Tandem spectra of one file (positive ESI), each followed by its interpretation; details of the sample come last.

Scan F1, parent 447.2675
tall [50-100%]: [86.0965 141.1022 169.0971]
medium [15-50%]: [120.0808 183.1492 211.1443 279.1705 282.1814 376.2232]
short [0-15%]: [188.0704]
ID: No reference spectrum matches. Formula candidates: C25H39N2O3S+, score 0.34. Fragments with one fitting formula: 169.0971 C8H13N2O2+, 141.1022 C7H13N2O+, 120.0808 C8H10N+, 86.0965 C5H12N+. Possible markers: 120.0808 (phenylalanine immonium), 86.0965 (leucine or isoleucine immonium). It comes off at 4.4 min.

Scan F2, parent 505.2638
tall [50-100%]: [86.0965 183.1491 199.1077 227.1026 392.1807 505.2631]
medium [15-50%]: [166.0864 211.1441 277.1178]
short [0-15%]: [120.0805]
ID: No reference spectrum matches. No formula scored well. Fragments with one fitting formula: 166.0864 C9H12NO2+, 120.0805 C8H10N+, 86.0965 C5H12N+. Possible markers: 86.0965 (leucine or isoleucine immonium). It comes off at 4.3 min.

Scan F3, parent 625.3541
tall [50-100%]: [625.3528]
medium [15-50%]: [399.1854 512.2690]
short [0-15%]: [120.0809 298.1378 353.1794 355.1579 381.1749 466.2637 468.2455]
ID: Ion C27H50N6NaO9+, likely [M+Na]+ of C27H50N6O9; structure open. This ion alone may not settle the call. Estimated probability 0.85. It comes off at 4.4 min.
Peak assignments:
  m/z 625.3528 precursor
  m/z 512.2690 C21H39N5NaO8+
  m/z 468.2455 C21H34N5O7+
  m/z 466.2637 C20H37N5NaO6+
  m/z 399.1854 C15H28N4NaO7+
  m/z 381.1749 C15H26N4NaO6+
  m/z 353.1794 C14H26N4NaO5+
  m/z 298.1378 C11H21N3NaO5+
  m/z 120.0809 C8H10N+

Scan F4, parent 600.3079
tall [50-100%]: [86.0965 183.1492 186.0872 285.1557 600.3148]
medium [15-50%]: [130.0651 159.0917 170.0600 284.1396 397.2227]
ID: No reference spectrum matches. Formula candidates: C23H46N5O13+, score 0.14. Fragments with one fitting formula: 159.0917 C10H11N2+, 130.0651 C9H8N+, 86.0965 C5H12N+. Possible markers: 159.0917 (tryptophan immonium), 130.0651 (indole methylene), 86.0965 (leucine or isoleucine immonium). It comes off at 4.4 min.

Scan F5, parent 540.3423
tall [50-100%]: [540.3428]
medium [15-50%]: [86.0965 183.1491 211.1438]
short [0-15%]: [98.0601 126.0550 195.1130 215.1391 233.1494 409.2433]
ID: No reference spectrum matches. No formula scored well. Fragments with one fitting formula: 126.0550 C6H8NO2+, 98.0601 C5H8NO+, 86.0965 C5H12N+. Possible markers: 86.0965 (leucine or isoleucine immonium). It comes off at 4.4 min.

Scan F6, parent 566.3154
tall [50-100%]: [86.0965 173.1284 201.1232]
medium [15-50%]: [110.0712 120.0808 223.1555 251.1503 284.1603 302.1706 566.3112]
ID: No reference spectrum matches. No formula scored well. Fragments with one fitting formula: 173.1284 C8H17N2O2+, 120.0808 C8H10N+, 110.0712 C5H8N3+, 86.0965 C5H12N+. Possible markers: 120.0808 (phenylalanine immonium), 110.0712 (histidine immonium), 86.0965 (leucine or isoleucine immonium). It comes off at 4.2 min.

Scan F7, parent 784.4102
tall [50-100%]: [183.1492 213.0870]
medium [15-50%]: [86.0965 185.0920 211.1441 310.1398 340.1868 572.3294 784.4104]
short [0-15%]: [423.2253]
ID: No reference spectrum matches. No formula scored well. Fragments with one fitting formula: 86.0965 C5H12N+. Possible markers: 86.0965 (leucine or isoleucine immonium). It comes off at 4.3 min.

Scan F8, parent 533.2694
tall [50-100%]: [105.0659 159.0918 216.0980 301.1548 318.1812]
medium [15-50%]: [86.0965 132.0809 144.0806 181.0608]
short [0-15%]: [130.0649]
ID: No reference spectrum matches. No formula scored well. Fragments with one fitting formula: 159.0918 C10H11N2+, 144.0806 C10H10N+, 132.0809 C9H10N+, 130.0649 C9H8N+, 105.0659 C3H9N2O2+, 86.0965 C5H12N+. Possible markers: 159.0918 (tryptophan immonium), 86.0965 (leucine or isoleucine immonium). It comes off at 4.3 min.

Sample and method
Organism: Escherichia coli
Acquired on: Q Exactive
Preparation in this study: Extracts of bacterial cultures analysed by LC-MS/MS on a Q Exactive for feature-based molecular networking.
Strain: Nissle
Project: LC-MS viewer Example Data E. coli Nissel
